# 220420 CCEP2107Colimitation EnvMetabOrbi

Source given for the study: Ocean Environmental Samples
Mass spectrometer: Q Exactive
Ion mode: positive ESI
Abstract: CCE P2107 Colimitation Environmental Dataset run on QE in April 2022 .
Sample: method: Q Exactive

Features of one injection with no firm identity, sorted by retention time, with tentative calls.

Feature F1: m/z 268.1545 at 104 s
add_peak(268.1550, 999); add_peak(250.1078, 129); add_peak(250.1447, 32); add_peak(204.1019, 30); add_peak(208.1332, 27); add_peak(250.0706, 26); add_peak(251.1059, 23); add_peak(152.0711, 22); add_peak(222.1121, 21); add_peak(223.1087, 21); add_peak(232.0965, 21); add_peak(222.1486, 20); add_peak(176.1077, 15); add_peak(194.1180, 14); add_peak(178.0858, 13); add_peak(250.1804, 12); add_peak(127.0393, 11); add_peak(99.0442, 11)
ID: Ion formula C14H22NO4+; adduct and structure open.

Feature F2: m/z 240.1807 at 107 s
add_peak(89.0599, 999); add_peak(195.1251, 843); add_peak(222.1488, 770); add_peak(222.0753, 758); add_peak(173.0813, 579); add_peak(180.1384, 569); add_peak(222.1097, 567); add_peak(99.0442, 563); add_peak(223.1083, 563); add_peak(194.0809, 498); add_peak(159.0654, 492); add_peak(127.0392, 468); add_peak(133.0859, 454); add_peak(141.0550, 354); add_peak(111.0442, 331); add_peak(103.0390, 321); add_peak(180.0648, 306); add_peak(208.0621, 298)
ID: Ion formula C10H26NO5+; adduct and structure open. A better scan would help confirm this.

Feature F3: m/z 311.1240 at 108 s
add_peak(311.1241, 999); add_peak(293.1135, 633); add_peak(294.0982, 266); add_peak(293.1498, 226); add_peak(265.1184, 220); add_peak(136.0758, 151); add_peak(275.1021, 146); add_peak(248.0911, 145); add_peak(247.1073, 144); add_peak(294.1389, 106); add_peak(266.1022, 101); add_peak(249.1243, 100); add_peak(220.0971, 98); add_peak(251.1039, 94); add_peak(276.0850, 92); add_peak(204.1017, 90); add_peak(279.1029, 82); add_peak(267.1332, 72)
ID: Tentatively NC(=O)CCC(NC(Cc1ccc(O)cc1)C(=O)O)C(=O)O or a related isomer (C14H18N2O6, [M+H]+). Confidence 0.50.
Assigned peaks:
- 136.0758 C8H10NO+
- 204.1017 C12H14NO2+
- 220.0971 C12H14NO3+
- 247.1073 C13H15N2O3+
- 248.0911 C13H14NO4+
- 249.1243 C13H17N2O3+
- 251.1039 C12H15N2O4+
- 265.1184 C13H17N2O4+
- 266.1022 C13H16NO5+
- 275.1021 C14H15N2O4+
- 293.1135 C14H17N2O5+
- 294.0982 C14H16NO6+
- 311.1241 C14H19N2O6+ (precursor)
Candidates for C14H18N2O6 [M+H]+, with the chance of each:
- NC(=O)CCC(NC(Cc1ccc(O)cc1)C(=O)O)C(=O)O 34%
- Glutamyltyrosine, NC(CCC(=O)NC(Cc1ccc(O)cc1)C(=O)O)C(=O)O 3%
- not listed 63%
